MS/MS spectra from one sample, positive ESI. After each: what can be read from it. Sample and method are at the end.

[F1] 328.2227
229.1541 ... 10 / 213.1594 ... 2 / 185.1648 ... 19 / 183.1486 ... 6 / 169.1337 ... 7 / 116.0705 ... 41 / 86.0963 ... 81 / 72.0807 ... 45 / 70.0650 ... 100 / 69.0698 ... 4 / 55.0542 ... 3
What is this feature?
Tentatively Leu-Val-Pro, CC(C)CC(N)C(=O)NC(C(=O)N1CCCC1C(=O)O)C(C)C or a related isomer (C16H29N3O4, [M+H]+). Class: Carboxylic acids and derivatives. (p = 0.52). tR 3.3 min. CE 50.
Ranked candidates for C16H29N3O4 [M+H]+: 14% Ile-Val-Pro, CCC(C)C(N)C(=O)NC(C(=O)N1CCCC1C(=O)O)C(C)C; 6% Leu-Val-Pro, CC(C)CC(N)C(=O)NC(C(=O)N1CCCC1C(=O)O)C(C)C; 6% Val-Ile-Pro, CCC(C)C(NC(=O)C(N)C(C)C)C(=O)N1CCCC1C(=O)O; 74% not listed
Fragment ions: 70.0650 C4H8N+; 72.0807 C4H10N+; 86.0963 C5H12N+; 116.0705 C5H10NO2+; 169.1337 C9H17N2O+; 183.1486 C10H19N2O+; 185.1648 C10H21N2O+; 229.1541 C11H21N2O3+ loss of C5H9NO

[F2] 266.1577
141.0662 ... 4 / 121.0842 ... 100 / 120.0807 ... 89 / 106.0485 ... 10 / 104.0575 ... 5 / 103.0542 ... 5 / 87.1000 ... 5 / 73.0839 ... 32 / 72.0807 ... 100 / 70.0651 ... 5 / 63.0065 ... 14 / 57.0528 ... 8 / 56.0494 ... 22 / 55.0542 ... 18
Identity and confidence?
Composition C14H21N2O3+; not identified further. Class: Carboxylic acids and derivatives. What was isolated is the M+1 isotope of that ion. (p = 0.98). tR 3.3 min. CE 50.

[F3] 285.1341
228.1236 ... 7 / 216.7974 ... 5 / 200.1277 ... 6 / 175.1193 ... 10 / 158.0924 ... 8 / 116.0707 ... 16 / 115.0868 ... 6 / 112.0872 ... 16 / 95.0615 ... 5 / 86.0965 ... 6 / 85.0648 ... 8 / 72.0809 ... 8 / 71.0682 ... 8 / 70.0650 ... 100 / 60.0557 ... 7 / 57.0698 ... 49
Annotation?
Tentatively CYCLO(-HIS-PHE), O=C1NC(Cc2cnc[nH]2)C(=O)NC1Cc1ccccc1 or a related isomer (C15H16N4O2, [M+H]+). Class: Carboxylic acids and derivatives. This scan alone may not settle the call. (p = 0.66). tR 3.3 min. CE 50.
Ranked candidates: 66% CYCLO(-HIS-PHE), O=C1NC(Cc2cnc[nH]2)C(=O)NC1Cc1ccccc1 as [M+H]+; 9% Phe-his, NC(Cc1ccccc1)C(=O)NC(Cc1cnc[nH]1)C(=O)O as [M+H-H2O]+; 25% not listed
Fragment ions: 57.0698 C4H9+; 70.0650 C4H8N+; 72.0809 C4H10N+; 85.0648 C5H9O+; 86.0965 C5H12N+; 112.0872 C5H10N3+; 115.0868 C5H11N2O+; 116.0707 C5H10NO2+; 158.0924 C6H12N3O2+

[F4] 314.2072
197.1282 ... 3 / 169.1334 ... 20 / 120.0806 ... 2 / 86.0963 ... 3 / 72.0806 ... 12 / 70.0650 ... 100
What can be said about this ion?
Tentatively Pro-Val-Val, CC(C)C(NC(=O)C(NC(=O)C1CCCN1)C(C)C)C(=O)O or a related isomer (C15H27N3O4, [M+H]+). (p = 0.67). tR 3.3 min. CE 50.
Ranked candidates for C15H27N3O4 [M+H]+: 67% Pro-Val-Val, CC(C)C(NC(=O)C(NC(=O)C1CCCN1)C(C)C)C(=O)O; 33% not listed
Fragment ions: 70.0650 C4H8N+; 72.0806 C4H10N+; 169.1334 C9H17N2O+

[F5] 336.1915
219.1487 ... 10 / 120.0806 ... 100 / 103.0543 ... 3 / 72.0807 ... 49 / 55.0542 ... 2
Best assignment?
C17H26N3O4+; most likely C17H25N3O4 as [M+H]+. No structure assigned. (p = 1.00). tR 3.3 min. CE 50.
Ranked candidates for C17H25N3O4 [M+H]+: 30% Phe-Val-Ala, CC(NC(=O)C(NC(=O)C(N)Cc1ccccc1)C(C)C)C(=O)O; 9% Val-Phe-Ala, CC(NC(=O)C(Cc1ccccc1)NC(=O)C(N)C(C)C)C(=O)O; 4% Val-Ala-Phe, CC(NC(=O)C(N)C(C)C)C(=O)NC(Cc1ccccc1)C(=O)O; 57% not listed
Fragment ions: 72.0807 C4H10N+; 120.0806 C8H10N+; 219.1487 C13H19N2O+

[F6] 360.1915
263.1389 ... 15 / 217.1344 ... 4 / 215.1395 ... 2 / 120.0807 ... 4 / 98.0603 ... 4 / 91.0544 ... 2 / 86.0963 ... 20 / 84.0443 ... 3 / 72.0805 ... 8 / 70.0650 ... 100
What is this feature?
Likely Pro-Pro-Phe, O=C(O)C(Cc1ccccc1)NC(=O)C1CCCN1C(=O)C1CCCN1 or a close isomer (C19H25N3O4, [M+H]+). Class: Polypeptides. (p = 0.73). tR 3.3 min. CE 50.
Ranked candidates for C19H25N3O4 [M+H]+: 73% Pro-Pro-Phe, O=C(O)C(Cc1ccccc1)NC(=O)C1CCCN1C(=O)C1CCCN1; 27% not listed
Fragment ions: 70.0650 C4H8N+; 72.0805 C4H10N+; 86.0963 C5H12N+; 98.0603 C5H8NO+; 120.0807 C8H10N+; 263.1389 C14H19N2O3+ loss of C5H7NO

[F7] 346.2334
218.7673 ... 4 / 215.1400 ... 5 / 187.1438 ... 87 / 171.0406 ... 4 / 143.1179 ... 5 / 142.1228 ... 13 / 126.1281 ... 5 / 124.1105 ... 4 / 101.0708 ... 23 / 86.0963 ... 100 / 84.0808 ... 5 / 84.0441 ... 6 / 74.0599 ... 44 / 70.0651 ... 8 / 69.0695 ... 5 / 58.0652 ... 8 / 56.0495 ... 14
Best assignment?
Tentatively Thr-Leu-Ile, CCC(C)C(NC(=O)C(CC(C)C)NC(=O)C(N)C(C)O)C(=O)O or a related isomer (C16H31N3O5, [M+H]+). Class: Polypeptides. (p = 0.52). tR 3.3 min. CE 50.
Ranked candidates for C16H31N3O5 [M+H]+: 13% Thr-Ile-Ile, CCC(C)C(NC(=O)C(NC(=O)C(N)C(C)O)C(C)CC)C(=O)O; 7% Thr-Ile-Leu, CCC(C)C(NC(=O)C(N)C(C)O)C(=O)NC(CC(C)C)C(=O)O; 5% Thr-Leu-Ile, CCC(C)C(NC(=O)C(CC(C)C)NC(=O)C(N)C(C)O)C(=O)O; 75% not listed
Fragment ions: 56.0495 C3H6N+; 58.0652 C3H8N+; 69.0695 C5H9+; 70.0651 C4H8N+; 74.0599 C3H8NO+; 84.0441 C4H6NO+; 84.0808 C5H10N+; 86.0963 C5H12N+; 101.0708 C4H9N2O+; 126.1281 C8H16N+; 142.1228 C8H16NO+; 143.1179 C7H15N2O+; 171.0406 C6H7N2O4+; 187.1438 C9H19N2O2+

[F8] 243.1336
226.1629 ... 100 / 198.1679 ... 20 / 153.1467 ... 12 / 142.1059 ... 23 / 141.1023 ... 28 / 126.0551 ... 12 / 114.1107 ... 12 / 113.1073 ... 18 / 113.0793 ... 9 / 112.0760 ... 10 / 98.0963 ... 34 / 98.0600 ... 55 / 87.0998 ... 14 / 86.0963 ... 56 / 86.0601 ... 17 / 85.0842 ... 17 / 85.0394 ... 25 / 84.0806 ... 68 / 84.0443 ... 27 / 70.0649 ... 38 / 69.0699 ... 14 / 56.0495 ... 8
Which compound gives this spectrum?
C11H19N2O4+; most likely C11H18N2O4 as [M+H]+. No structure assigned. Class: Carboxylic acids and derivatives. (p = 0.74) The spectrum may be mixed. tR 3.3 min. CE 50.
Fragment ions: 56.0495 C3H6N+; 69.0699 C5H9+; 70.0649 C4H8N+; 84.0443 C4H6NO+; 84.0806 C5H10N+; 85.0394 C3H5N2O+; 86.0601 C4H8NO+; 86.0963 C5H12N+; 98.0600 C5H8NO+; 98.0963 C6H12N+; 112.0760 C6H10NO+; 113.1073 C6H13N2+; 126.0551 C6H8NO2+; 141.1023 C7H13N2O+

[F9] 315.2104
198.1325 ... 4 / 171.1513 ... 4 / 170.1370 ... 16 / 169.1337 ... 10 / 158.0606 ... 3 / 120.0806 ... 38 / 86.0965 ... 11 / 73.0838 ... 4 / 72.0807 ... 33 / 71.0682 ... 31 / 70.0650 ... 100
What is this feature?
Tentatively Pro-Val-Val, CC(C)C(NC(=O)C(NC(=O)C1CCCN1)C(C)C)C(=O)O or a related isomer (C15H27N3O4, [M+H]+). What was isolated is the M+1 isotope of that ion. (p = 0.61). tR 3.3 min. CE 50.

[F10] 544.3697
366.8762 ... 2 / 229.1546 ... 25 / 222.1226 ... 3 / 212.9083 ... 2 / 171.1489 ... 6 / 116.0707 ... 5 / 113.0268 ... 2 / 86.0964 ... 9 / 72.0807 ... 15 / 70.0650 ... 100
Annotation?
Low-mass fragments fit 171.1489 C9H19N2O+, 86.0964 C5H12N+, 72.0807 C4H10N+, 70.0650 C4H8N+. Tentative formulas, best first: C26H50N5O7+, score 0.27. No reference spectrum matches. tR 3.3 min. CE 50.

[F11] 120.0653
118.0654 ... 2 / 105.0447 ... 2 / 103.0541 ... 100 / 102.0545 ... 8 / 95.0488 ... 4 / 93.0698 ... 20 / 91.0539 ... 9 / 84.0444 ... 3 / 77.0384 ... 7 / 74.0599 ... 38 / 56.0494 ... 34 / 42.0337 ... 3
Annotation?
Composition C4H10NO3+; not identified further. tR 3.3 min. CE 50.

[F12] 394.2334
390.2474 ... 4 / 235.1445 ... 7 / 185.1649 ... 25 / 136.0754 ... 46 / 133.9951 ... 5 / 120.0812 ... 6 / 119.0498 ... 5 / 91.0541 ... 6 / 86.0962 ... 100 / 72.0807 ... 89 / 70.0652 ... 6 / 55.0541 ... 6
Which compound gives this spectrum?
Tentatively Leu-Val-Tyr, CC(C)CC(N)C(=O)NC(C(=O)NC(Cc1ccc(O)cc1)C(=O)O)C(C)C or a related isomer (C20H31N3O5, [M+H]+). Class: Polypeptides. (p = 0.52). tR 3.3 min. CE 50.
Ranked candidates for C20H31N3O5 [M+H]+: 41% Leu-Val-Tyr, CC(C)CC(N)C(=O)NC(C(=O)NC(Cc1ccc(O)cc1)C(=O)O)C(C)C; 12% Ile-Val-Tyr, CCC(C)C(N)C(=O)NC(C(=O)NC(Cc1ccc(O)cc1)C(=O)O)C(C)C; 47% not listed
Fragment ions: 55.0541 C4H7+; 70.0652 C4H8N+; 72.0807 C4H10N+; 86.0962 C5H12N+; 91.0541 C7H7+; 119.0498 C8H7O+; 120.0812 C8H10N+; 136.0754 C8H10NO+; 185.1649 C10H21N2O+; 235.1445 C13H19N2O2+

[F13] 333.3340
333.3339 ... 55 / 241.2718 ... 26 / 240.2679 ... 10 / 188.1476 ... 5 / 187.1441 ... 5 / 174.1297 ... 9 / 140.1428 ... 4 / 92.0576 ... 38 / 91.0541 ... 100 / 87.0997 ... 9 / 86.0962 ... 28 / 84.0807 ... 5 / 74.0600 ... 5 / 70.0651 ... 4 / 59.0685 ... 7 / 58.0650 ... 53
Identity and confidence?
Likely Benzyl-dimethyl-tetradecylammonium, CCCCCCCCCCCCCC[N+](C)(C)Cc1ccccc1 or a close isomer (C23H42N, [M]+). Class: Benzene and substituted derivatives. What was isolated is the M+1 isotope of that ion. (p = 0.90). tR 3.3 min. CE 50.

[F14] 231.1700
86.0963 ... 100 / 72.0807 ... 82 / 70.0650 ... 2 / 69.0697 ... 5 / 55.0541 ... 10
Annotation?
Tentatively ValylIsoleucine, CCC(C)C(NC(=O)C(N)C(C)C)C(=O)O or a related isomer (C11H22N2O3, [M+H]+). Class: Carboxylic acids and derivatives. (p = 0.55). tR 3.3 min. CE 50.
Fragment ions: 55.0541 C4H7+; 69.0697 C5H9+; 72.0807 C4H10N+; 86.0963 C5H12N+

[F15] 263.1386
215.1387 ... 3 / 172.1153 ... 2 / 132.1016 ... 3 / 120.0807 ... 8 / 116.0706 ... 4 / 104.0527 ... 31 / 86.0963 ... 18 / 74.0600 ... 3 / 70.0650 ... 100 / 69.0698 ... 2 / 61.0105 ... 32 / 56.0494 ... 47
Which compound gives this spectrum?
Tentatively Prolylyphenylalanine, O=C(O)C(Cc1ccccc1)NC(=O)C1CCCN1 or a related isomer (C14H18N2O3, [M+H]+). Class: Carboxylic acids and derivatives. This scan alone may not settle the call. (p = 0.63) The spectrum may be mixed. tR 3.3 min. CE 50.
Ranked candidates for C14H18N2O3 [M+H]+: 63% Prolylyphenylalanine, O=C(O)C(Cc1ccccc1)NC(=O)C1CCCN1; 37% not listed
Fragment ions: 56.0494 C3H6N+; 70.0650 C4H8N+; 86.0963 C5H12N+; 116.0706 C5H10NO2+; 120.0807 C8H10N+

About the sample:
Organism: Escherichia coli
MS platform: Thermo Orbitrap Exploris 240
Time: 2 h
Material: culture supernatant
Strain: clinical isolate
Dose: 4x MIC
Study: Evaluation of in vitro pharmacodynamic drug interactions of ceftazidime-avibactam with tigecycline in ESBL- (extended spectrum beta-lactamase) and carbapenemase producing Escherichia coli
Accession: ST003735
